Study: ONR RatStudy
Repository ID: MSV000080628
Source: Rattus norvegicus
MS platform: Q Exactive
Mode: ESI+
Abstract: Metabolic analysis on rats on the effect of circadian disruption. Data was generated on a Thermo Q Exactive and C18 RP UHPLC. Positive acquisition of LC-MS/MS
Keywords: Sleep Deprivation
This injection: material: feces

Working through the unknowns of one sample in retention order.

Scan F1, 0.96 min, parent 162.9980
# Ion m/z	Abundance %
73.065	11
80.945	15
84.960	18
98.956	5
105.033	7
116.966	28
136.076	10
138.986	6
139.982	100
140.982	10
Likely inorganic or metal-containing ion.

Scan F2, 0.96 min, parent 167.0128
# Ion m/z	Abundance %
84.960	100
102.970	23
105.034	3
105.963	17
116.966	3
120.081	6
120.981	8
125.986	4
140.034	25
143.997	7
Probably not a sample metabolite as such: calcium adduct ion, CaC5H7N2O2+.

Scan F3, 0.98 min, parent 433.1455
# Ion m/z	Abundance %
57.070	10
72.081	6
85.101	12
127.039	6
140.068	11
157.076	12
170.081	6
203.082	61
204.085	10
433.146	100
Best ion formula, uncertain: C20H26NaO9+. Another ion of the same compound would help confirm this.
